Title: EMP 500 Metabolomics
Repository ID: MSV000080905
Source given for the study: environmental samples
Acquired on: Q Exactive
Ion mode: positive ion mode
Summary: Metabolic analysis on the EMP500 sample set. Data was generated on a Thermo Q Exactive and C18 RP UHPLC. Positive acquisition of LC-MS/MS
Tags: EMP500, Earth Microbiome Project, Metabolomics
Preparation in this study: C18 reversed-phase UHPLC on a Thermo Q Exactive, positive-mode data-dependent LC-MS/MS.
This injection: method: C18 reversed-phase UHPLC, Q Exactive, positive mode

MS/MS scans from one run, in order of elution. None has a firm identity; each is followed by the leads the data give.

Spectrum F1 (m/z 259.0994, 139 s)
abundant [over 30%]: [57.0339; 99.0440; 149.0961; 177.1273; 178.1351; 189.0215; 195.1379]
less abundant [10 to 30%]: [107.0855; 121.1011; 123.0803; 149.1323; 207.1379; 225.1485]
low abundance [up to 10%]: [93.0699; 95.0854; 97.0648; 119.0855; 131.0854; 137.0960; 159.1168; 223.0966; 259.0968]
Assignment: Tentative composition C12H19O4S+.
Peak assignments: 57.0339 C3H5O+; 93.0699 C7H9+; 95.0854 C7H11+; 97.0648 C6H9O+; 99.0440 C5H7O2+; 107.0855 C8H11+; 119.0855 C9H11+; 121.1011 C9H13+; 123.0803 C8H11O+; 131.0854 C10H11+; 137.0960 C9H13O+; 149.0961 C10H13O+; 149.1323 C11H17+; 159.1168 C12H15+; 177.1273 C12H17O+; 178.1351 C12H18O+•; 189.0215 C7H9O4S+; 195.1379 C12H19O2+; 223.0966 C12H15O4+; 259.0968 C12H19O4S+ (precursor)

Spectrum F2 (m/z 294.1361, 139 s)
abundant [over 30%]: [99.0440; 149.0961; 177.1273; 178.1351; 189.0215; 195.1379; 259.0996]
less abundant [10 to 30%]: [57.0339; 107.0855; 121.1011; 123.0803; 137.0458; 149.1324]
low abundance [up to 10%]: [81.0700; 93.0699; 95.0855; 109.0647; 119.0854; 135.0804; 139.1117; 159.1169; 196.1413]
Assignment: Mass differences fit H2O + NH3 to 259.0996. Fragments with one fitting formula: 159.1169 C12H15+, 149.1324 C11H17+, 149.0961 C10H13O+, 139.1117 C9H15O+, 137.0458 C5H5N4O+, 135.0804 C9H11O+, 123.0803 C8H11O+, 121.1011 C9H13+, 119.0854 C9H11+, 109.0647 C7H9O+, 107.0855 C8H11+, 99.0440 C5H7O2+, 95.0855 C7H11+, 93.0699 C7H9+, 81.0700 C6H9+, 57.0339 C3H5O+.

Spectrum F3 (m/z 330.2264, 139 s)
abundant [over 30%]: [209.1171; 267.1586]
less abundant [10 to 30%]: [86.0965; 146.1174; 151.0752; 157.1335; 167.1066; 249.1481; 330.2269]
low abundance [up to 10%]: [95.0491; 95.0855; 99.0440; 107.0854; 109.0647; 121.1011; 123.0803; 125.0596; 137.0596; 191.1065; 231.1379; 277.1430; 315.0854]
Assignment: Tentative composition C17H32NO5+. A better scan would help confirm this.
Peak assignments: 86.0965 C5H12N+; 95.0491 C6H7O+; 95.0855 C7H11+; 99.0440 C5H7O2+; 107.0854 C8H11+; 109.0647 C7H9O+; 121.1011 C9H13+; 123.0803 C8H11O+; 125.0596 C7H9O2+; 137.0596 C8H9O2+; 146.1174 C7H16NO2+; 151.0752 C9H11O2+; 167.1066 C10H15O2+; 231.1379 C15H19O2+; 249.1481 C15H21O3+; 267.1586 C15H23O4+; 330.2269 C17H32NO5+ (precursor)

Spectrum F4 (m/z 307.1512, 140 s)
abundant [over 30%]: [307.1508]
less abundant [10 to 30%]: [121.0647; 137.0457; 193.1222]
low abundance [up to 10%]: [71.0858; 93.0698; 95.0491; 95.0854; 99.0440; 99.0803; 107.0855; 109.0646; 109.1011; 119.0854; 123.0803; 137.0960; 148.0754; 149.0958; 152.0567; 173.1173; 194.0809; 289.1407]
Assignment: C15H24NaO5+; most likely C15H24O5 as [M+Na]+. No structure assigned. Another ion of the same compound would help confirm this.
Peak assignments: 71.0858 C5H11+; 93.0698 C7H9+; 95.0491 C6H7O+; 95.0854 C7H11+; 99.0440 C5H7O2+; 99.0803 C6H11O+; 107.0855 C8H11+; 109.0646 C7H9O+; 109.1011 C8H13+; 119.0854 C9H11+; 121.0647 C8H9O+; 123.0803 C8H11O+; 137.0960 C9H13O+; 149.0958 C10H13O+; 173.1173 C9H17O3+; 193.1222 C12H17O2+; 289.1407 C15H22NaO4+; 307.1508 C15H24NaO5+ (precursor)

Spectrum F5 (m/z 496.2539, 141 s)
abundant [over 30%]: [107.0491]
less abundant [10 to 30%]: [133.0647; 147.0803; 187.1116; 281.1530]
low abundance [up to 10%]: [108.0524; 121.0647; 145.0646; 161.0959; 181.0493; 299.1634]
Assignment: Tentatively OCC1OC(OC(CCc2ccc(O)cc2)CC(O)CCc2ccc(O)cc2)C(O)C(O)C1O or a related isomer (C25H34O9, [M+NH4]+).
Ranked candidates for C25H34O9 [M+NH4]+: OCC1OC(OC(CCc2ccc(O)cc2)CC(O)CCc2ccc(O)cc2)C(O)C(O)C1O: 0.52; OCC1OC(OC(CCc2ccc(O)cc2)C(O)CCCc2ccc(O)cc2)C(O)C(O)C1O: 0.06; other: 0.42
Peak assignments: 107.0491 C7H7O+; 133.0647 C9H9O+; 147.0803 C10H11O+; 161.0959 C11H13O+; 181.0493 C9H9O4+; 187.1116 C13H15O+

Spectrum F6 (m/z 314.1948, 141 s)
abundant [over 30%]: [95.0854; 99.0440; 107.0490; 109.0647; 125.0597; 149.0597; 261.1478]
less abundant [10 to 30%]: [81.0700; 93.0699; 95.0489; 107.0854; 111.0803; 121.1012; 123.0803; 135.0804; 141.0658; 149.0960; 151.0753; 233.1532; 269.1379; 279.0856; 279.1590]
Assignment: Tentative composition C16H28NO5+.
Peak assignments: 81.0700 C6H9+; 93.0699 C7H9+; 95.0489 C6H7O+; 95.0854 C7H11+; 99.0440 C5H7O2+; 107.0490 C7H7O+; 107.0854 C8H11+; 109.0647 C7H9O+; 111.0803 C7H11O+; 121.1012 C9H13+; 123.0803 C8H11O+; 125.0597 C7H9O2+; 135.0804 C9H11O+; 149.0597 C9H9O2+; 149.0960 C10H13O+; 151.0753 C9H11O2+; 233.1532 C15H21O2+; 261.1478 C16H21O3+; 269.1379 C14H21O5+; 279.1590 C16H23O4+

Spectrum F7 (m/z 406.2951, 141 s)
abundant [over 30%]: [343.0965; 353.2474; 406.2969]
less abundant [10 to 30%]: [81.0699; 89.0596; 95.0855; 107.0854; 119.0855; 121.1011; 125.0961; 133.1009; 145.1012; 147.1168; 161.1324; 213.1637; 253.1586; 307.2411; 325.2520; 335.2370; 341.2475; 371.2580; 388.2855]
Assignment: The ion is C24H40NO4+.
Peak assignments: 81.0699 C6H9+; 95.0855 C7H11+; 107.0854 C8H11+; 119.0855 C9H11+; 121.1011 C9H13+; 125.0961 C8H13O+; 133.1009 C10H13+; 145.1012 C11H13+; 147.1168 C11H15+; 161.1324 C12H17+; 213.1637 C16H21+; 307.2411 C23H31+; 325.2520 C23H33O+; 335.2370 C24H31O+; 341.2475 C23H33O2+; 353.2474 C24H33O2+; 371.2580 C24H35O3+; 388.2855 C24H38NO3+; 406.2969 C24H40NO4+ (precursor)

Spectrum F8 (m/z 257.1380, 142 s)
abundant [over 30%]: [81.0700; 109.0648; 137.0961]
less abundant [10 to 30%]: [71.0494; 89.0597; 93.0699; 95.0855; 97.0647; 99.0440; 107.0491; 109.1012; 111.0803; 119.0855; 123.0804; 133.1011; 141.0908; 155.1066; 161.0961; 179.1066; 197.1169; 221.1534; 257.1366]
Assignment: The ion is C13H21O5+. A better scan would help confirm this.
Peak assignments: 71.0494 C4H7O+; 81.0700 C6H9+; 89.0597 C4H9O2+; 93.0699 C7H9+; 95.0855 C7H11+; 97.0647 C6H9O+; 99.0440 C5H7O2+; 107.0491 C7H7O+; 109.0648 C7H9O+; 109.1012 C8H13+; 111.0803 C7H11O+; 119.0855 C9H11+; 123.0804 C8H11O+; 133.1011 C10H13+; 137.0961 C9H13O+; 141.0908 C8H13O2+; 155.1066 C9H15O2+; 161.0961 C11H13O+; 179.1066 C11H15O2+; 197.1169 C11H17O3+; 257.1366 C13H21O5+ (precursor)

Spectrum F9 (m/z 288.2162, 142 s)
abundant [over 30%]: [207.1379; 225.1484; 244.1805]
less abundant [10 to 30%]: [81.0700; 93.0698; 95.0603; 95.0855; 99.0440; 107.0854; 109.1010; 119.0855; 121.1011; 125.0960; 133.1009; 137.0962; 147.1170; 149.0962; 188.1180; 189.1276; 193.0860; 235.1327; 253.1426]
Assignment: C15H30NO4+; most likely C15H26O4 as [M+NH4]+. No structure assigned.
Peak assignments: 81.0700 C6H9+; 93.0698 C7H9+; 95.0855 C7H11+; 99.0440 C5H7O2+; 107.0854 C8H11+; 109.1010 C8H13+; 119.0855 C9H11+; 121.1011 C9H13+; 125.0960 C8H13O+; 133.1009 C10H13+; 137.0962 C9H13O+; 147.1170 C11H15+; 149.0962 C10H13O+; 189.1276 C13H17O+; 207.1379 C13H19O2+; 225.1484 C13H21O3+

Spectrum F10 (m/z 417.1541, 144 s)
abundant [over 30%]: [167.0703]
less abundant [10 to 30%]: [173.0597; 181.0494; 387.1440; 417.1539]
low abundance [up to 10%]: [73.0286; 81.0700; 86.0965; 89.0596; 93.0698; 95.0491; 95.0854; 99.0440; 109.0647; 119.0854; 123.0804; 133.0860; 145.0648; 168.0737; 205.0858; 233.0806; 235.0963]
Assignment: [M+H-H2O]+ of C22H26O9; best candidate, uncertain: Ciwujiatone, COc1cc(C(=O)C2COC(c3cc(OC)c(O)c(OC)c3)C2CO)cc(OC)c1O. Likely class: Furanoid lignans.
Ranked candidates for C22H26O9 [M+H-H2O]+: Ciwujiatone, COc1cc(C(=O)C2COC(c3cc(OC)c(O)c(OC)c3)C2CO)cc(OC)c1O: 0.52; COc1cc(C2OCC3C2COC3(O)c2cc(OC)c(O)c(OC)c2)cc(OC)c1O (in silico): 0.03; other: 0.45
Peak assignments: 89.0596 C4H9O2+; 99.0440 C5H7O2+; 145.0648 C10H9O+; 167.0703 C9H11O3+; 173.0597 C11H9O2+; 181.0494 C9H9O4+; 205.0858 C12H13O3+; 233.0806 C13H13O4+; 235.0963 C13H15O4+; 387.1440 C21H23O7+; 417.1539 C22H25O8+ (precursor)

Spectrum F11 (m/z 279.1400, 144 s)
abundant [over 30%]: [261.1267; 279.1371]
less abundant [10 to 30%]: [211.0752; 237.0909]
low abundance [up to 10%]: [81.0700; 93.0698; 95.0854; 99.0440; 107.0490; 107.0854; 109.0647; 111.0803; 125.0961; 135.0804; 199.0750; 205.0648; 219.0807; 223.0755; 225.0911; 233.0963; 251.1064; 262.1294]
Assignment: Fragments with one fitting formula: 135.0804 C9H11O+, 125.0961 C8H13O+, 111.0803 C7H11O+, 109.0647 C7H9O+, 107.0854 C8H11+, 107.0490 C7H7O+, 99.0440 C5H7O2+, 95.0854 C7H11+, 93.0698 C7H9+, 81.0700 C6H9+.

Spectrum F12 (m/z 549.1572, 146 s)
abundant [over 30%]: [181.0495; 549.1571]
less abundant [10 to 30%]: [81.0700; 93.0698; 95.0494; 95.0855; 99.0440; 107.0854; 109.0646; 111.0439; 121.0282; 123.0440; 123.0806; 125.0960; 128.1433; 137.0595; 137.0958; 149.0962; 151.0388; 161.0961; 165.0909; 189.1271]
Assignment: Tentative formulas, best first: C21H29N2O15+ 0.14. Fragments with one fitting formula: 149.0962 C10H13O+, 137.0958 C9H13O+, 128.1433 C8H18N+, 125.0960 C8H13O+, 123.0806 C8H11O+, 123.0440 C7H7O2+, 111.0439 C6H7O2+, 109.0646 C7H9O+, 107.0854 C8H11+, 99.0440 C5H7O2+, 95.0855 C7H11+, 95.0494 C6H7O+, 93.0698 C7H9+, 81.0700 C6H9+.

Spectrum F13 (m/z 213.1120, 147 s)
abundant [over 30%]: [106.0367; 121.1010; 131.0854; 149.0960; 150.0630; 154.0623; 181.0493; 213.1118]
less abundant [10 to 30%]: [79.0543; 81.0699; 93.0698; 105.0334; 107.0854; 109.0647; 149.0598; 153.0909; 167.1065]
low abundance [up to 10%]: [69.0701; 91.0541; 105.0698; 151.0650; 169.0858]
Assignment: C11H17O4+; most likely C11H16O4 as [M+H]+. No structure assigned.
Peak assignments: 69.0701 C5H9+; 79.0543 C6H7+; 81.0699 C6H9+; 91.0541 C7H7+; 93.0698 C7H9+; 105.0334 C7H5O+; 105.0698 C8H9+; 107.0854 C8H11+; 109.0647 C7H9O+; 121.1010 C9H13+; 131.0854 C10H11+; 149.0598 C9H9O2+; 149.0960 C10H13O+; 153.0909 C9H13O2+; 154.0623 C8H10O3+•; 167.1065 C10H15O2+; 169.0858 C9H13O3+; 213.1118 C11H17O4+ (precursor)

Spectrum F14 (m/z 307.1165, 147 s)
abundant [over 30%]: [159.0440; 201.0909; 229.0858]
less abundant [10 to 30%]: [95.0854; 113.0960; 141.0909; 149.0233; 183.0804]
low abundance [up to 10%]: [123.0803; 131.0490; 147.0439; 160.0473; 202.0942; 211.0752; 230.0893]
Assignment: C16H19O6+; most likely C16H18O6 as [M+H]+. No structure assigned.
Peak assignments: 95.0854 C7H11+; 113.0960 C7H13O+; 141.0909 C8H13O2+; 147.0439 C9H7O2+; 149.0233 C8H5O3+; 159.0440 C10H7O2+; 183.0804 C13H11O+; 201.0909 C13H13O2+; 211.0752 C14H11O2+; 229.0858 C14H13O3+

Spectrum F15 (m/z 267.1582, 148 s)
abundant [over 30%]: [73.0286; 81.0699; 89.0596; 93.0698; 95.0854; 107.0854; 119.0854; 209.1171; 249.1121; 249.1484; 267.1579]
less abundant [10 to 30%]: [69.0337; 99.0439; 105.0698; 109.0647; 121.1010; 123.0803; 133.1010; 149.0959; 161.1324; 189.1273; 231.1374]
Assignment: C15H23O4+; most likely C15H22O4 as [M+H]+. No structure assigned.
Ranked candidates: CC1=COC2OC3(C)CCC4C(C)CCC1C24OO3 as [M+H]+: 0.15; Deoxyartemisinin, CC1CCC2C(C)C(=O)OC3OC4(C)CCC1C32O4 as [M+H]+: 0.05; Dihydroartemisinin, CC1CCC2C(C)C(O)OC3OC4(C)CCC1C32OO4 as [M+H-H2O]+: 0.04; other: 0.76
Peak assignments: 69.0337 C4H5O+; 73.0286 C3H5O2+; 81.0699 C6H9+; 93.0698 C7H9+; 95.0854 C7H11+; 99.0439 C5H7O2+; 105.0698 C8H9+; 107.0854 C8H11+; 109.0647 C7H9O+; 119.0854 C9H11+; 121.1010 C9H13+; 123.0803 C8H11O+; 133.1010 C10H13+; 149.0959 C10H13O+; 161.1324 C12H17+; 189.1273 C13H17O+; 209.1171 C12H17O3+; 231.1374 C15H19O2+; 249.1484 C15H21O3+; 267.1579 C15H23O4+ (precursor)

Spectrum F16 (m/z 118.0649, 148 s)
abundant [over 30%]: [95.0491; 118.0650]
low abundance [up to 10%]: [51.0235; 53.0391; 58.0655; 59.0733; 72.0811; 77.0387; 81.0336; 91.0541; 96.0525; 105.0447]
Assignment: Tentative composition C8H8N+.

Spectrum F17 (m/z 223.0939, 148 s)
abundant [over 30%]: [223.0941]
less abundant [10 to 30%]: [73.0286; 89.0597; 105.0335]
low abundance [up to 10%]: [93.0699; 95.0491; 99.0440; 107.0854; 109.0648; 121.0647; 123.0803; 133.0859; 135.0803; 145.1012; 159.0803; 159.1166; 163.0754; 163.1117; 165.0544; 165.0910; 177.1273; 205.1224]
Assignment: C10H16NaO4+; most likely C10H16O4 as [M+Na]+. No structure assigned.
Peak assignments: 73.0286 C3H5O2+; 89.0597 C4H9O2+; 93.0699 C7H9+; 95.0491 C6H7O+; 99.0440 C5H7O2+; 105.0335 C7H5O+; 107.0854 C8H11+; 109.0648 C7H9O+; 121.0647 C8H9O+; 123.0803 C8H11O+; 133.0859 C6H13O3+; 135.0803 C9H11O+; 163.0754 C10H11O2+; 165.0910 C10H13O2+; 223.0941 C10H16NaO4+ (precursor)

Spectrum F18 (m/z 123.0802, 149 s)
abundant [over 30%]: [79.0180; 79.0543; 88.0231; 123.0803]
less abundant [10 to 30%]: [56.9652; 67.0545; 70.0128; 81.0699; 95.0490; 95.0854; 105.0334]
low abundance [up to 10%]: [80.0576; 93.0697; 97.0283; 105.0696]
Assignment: C8H11O+; most likely C8H10O as [M+H]+. No structure assigned.
Peak assignments: 67.0545 C5H7+; 79.0180 C5H3O+; 79.0543 C6H7+; 81.0699 C6H9+; 93.0697 C7H9+; 95.0490 C6H7O+; 95.0854 C7H11+; 105.0696 C8H9+; 123.0803 C8H11O+ (precursor)

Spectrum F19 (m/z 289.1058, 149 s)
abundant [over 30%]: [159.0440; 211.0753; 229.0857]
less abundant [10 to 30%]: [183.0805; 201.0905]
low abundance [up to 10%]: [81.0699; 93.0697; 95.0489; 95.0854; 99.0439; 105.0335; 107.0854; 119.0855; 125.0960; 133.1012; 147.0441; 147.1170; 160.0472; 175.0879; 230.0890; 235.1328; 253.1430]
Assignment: Tentative composition C14H18NaO5+. Another ion of the same compound would help confirm this.
Peak assignments: 159.0440 C10H7O2+; 183.0805 C13H11O+; 201.0905 C13H13O2+; 211.0753 C14H11O2+; 229.0857 C14H13O3+

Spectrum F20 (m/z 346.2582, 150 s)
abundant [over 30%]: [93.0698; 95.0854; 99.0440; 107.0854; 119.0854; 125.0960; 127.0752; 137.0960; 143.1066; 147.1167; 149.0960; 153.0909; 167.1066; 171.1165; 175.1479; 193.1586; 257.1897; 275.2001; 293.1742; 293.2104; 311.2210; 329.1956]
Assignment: C18H36NO5+; most likely C18H32O5 as [M+NH4]+. No structure assigned.
Peak assignments: 93.0698 C7H9+; 95.0854 C7H11+; 99.0440 C5H7O2+; 107.0854 C8H11+; 119.0854 C9H11+; 125.0960 C8H13O+; 127.0752 C7H11O2+; 137.0960 C9H13O+; 143.1066 C8H15O2+; 147.1167 C11H15+; 149.0960 C10H13O+; 153.0909 C9H13O2+; 167.1066 C10H15O2+; 171.1165 C13H15+; 175.1479 C13H19+; 257.1897 C18H25O+; 275.2001 C18H27O2+; 293.2104 C18H29O3+; 311.2210 C18H31O4+

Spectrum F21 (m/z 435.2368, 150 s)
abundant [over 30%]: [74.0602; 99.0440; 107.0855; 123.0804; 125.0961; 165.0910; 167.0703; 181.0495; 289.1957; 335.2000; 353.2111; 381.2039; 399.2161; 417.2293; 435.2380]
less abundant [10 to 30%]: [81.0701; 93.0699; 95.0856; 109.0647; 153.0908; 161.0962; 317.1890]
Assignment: C24H35O7+; most likely C24H34O7 as [M+H]+. No structure assigned.
Peak assignments: 81.0701 C6H9+; 93.0699 C7H9+; 95.0856 C7H11+; 99.0440 C5H7O2+; 107.0855 C8H11+; 109.0647 C7H9O+; 123.0804 C8H11O+; 125.0961 C8H13O+; 153.0908 C9H13O2+; 161.0962 C11H13O+; 165.0910 C10H13O2+; 167.0703 C9H11O3+; 181.0495 C9H9O4+; 289.1957 C22H25+; 317.1890 C23H25O+; 335.2000 C23H27O2+; 353.2111 C23H29O3+; 399.2161 C24H31O5+; 435.2380 C24H35O7+ (precursor)

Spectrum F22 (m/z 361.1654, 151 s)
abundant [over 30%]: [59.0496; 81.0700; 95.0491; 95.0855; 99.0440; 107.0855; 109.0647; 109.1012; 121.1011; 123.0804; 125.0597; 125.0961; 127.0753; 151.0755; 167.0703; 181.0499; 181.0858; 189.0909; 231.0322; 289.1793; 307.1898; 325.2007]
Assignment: Tentative composition C20H25O6+. A better scan would help confirm this.
Peak assignments: 59.0496 C3H7O+; 81.0700 C6H9+; 95.0491 C6H7O+; 95.0855 C7H11+; 99.0440 C5H7O2+; 107.0855 C8H11+; 109.0647 C7H9O+; 109.1012 C8H13+; 121.1011 C9H13+; 123.0804 C8H11O+; 125.0597 C7H9O2+; 125.0961 C8H13O+; 127.0753 C7H11O2+; 151.0755 C9H11O2+; 167.0703 C9H11O3+; 181.0499 C9H9O4+; 181.0858 C10H13O3+; 189.0909 C12H13O2+; 289.1793 C18H25O3+
